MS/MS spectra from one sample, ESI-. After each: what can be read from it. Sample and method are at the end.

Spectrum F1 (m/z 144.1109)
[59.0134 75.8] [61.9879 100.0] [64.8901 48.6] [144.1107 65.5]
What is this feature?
Best ion formula, uncertain: C8H15O2-. The selected precursor is its M+1 isotope peak. It comes off at 9.1 min. CE 35.

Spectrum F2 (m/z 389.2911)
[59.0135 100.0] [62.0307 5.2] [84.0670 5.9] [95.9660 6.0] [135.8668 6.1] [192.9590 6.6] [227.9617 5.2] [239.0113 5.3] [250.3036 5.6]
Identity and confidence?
Best ion formula, uncertain: C21H41O6-. It comes off at 9.1 min. CE 35.
Peak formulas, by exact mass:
59.0135 C2H3O2-

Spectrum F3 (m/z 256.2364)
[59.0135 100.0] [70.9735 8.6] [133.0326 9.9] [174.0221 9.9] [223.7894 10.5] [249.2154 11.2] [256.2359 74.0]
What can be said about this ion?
Ion C16H31O2-, likely [M-H]- of C16H32O2; structure open. The selected precursor is its M+1 isotope peak. It comes off at 9.1 min. CE 35.

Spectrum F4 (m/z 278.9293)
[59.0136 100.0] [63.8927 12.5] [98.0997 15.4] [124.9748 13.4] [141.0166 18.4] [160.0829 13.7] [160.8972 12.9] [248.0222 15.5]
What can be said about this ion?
Probably not a sample metabolite as such: salt cluster ion, C4H6O8ClNaK-. A better scan would help confirm this. It comes off at 9.1 min. CE 35.

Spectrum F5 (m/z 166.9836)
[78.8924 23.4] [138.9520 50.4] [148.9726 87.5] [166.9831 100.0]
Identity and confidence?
Likely inorganic or metal-containing ion. A better scan would help confirm this. It comes off at 9.1 min. CE 35.

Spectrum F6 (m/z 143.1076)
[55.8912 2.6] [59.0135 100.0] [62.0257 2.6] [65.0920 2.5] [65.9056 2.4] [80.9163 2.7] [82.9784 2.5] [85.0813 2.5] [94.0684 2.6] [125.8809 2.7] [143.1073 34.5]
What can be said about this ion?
Ion C8H15O2-, likely [M-H]- of C8H16O2; structure open. A better scan would help confirm this. It comes off at 9.1 min. CE 35.
Peak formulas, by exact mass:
143.1073 C8H15O2- precursor
59.0135 C2H3O2- (loss of C6H12)
Structure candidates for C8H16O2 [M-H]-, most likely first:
Hexyl acetate, CCCCCCOC(C)=O (0.23)
not listed (0.77)

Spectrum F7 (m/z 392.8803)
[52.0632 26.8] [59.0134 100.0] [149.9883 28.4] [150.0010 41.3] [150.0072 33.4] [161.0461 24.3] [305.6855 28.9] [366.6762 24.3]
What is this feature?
Formula: undetermined. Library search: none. It comes off at 9.1 min. CE 35.

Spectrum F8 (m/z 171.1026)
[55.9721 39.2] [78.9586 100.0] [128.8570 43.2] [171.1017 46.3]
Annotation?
Best ion formula, uncertain: C9H15O3-. A better scan would help confirm this. Much of the strong signal is not assigned to this ion. The spectrum may be mixed. It comes off at 9.1 min. CE 35.

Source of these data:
Species: Vibrio cholerae
Acquired on: Thermo Fusion Orbitrap
Strain: N16961 background
Method: hilic neg
Material: bacterial cells
Sample: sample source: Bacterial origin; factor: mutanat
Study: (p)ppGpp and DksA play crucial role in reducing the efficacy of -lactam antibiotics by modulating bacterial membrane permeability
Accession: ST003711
